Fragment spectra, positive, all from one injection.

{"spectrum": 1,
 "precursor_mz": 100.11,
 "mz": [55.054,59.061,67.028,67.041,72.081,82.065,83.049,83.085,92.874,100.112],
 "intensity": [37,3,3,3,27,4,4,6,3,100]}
Fragments with one fitting formula: 83.085 C6H11+. Elutes at 1389 s.

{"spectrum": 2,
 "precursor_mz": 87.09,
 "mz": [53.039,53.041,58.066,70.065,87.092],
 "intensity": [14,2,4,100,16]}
Fragments with one fitting formula: 70.065 C4H8N+. Possible markers: 70.065 (proline immonium). Elutes at 1352 s.

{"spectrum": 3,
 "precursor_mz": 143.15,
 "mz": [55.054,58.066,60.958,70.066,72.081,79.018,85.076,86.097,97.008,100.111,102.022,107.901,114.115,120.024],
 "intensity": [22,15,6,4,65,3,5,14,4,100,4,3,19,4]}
The ion at 72.081 would be the monomer if this is a proton-bound dimer. Elutes at 1349 s.

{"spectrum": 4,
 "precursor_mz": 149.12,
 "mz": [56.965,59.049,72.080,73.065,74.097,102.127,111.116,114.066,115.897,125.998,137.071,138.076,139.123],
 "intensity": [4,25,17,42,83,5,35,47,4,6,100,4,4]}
No confident match or formula. Elutes at 1341 s.

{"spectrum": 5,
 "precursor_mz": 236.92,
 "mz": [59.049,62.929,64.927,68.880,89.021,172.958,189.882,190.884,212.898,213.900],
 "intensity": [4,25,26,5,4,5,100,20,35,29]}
Likely inorganic or metal-containing ion. Estimated probability 0.80. Elutes at 1394 s.

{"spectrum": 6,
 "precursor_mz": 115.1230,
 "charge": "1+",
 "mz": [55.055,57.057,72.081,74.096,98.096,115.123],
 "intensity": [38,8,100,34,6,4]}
Fragments with one fitting formula: 74.096 C4H12N+, 72.081 C4H10N+. Elutes at 1380 s.

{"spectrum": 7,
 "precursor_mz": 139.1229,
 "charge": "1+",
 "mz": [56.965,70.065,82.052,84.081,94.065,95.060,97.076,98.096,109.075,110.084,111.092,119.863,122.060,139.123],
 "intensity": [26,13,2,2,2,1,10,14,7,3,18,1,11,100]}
The ion at 70.065 would be the monomer if this is a proton-bound dimer. Fragments with one fitting formula: 111.092 C6H11N2+, 98.096 C6H12N+, 97.076 C5H9N2+, 95.060 C5H7N2+, 94.065 C6H8N+, 84.081 C5H10N+, 70.065 C4H8N+. Possible markers: 70.065 (proline immonium). Elutes at 1431 s.

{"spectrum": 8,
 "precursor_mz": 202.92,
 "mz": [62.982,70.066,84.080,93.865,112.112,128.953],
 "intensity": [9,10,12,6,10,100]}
Not annotated. Elutes at 1397 s.

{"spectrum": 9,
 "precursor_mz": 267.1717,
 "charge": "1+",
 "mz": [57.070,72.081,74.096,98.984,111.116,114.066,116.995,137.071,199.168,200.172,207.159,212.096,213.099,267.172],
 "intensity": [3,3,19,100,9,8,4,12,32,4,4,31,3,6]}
Fragments with one fitting formula: 137.071 C7H9N2O+, 74.096 C4H12N+. Elutes at 1351 s.

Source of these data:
Sample origin: Homo sapiens
MS platform: Q Exactive
Preparation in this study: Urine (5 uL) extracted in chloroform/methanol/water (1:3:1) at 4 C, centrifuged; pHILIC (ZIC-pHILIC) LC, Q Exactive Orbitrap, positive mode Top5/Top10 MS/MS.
Run details: clinical group: resistant hypertension patients; material: urine; method: pHILIC, Q Exactive, positive mode MS/MS; smoking: NonSmoker; extract: chloroform/methanol/water (1:3:1)
Title: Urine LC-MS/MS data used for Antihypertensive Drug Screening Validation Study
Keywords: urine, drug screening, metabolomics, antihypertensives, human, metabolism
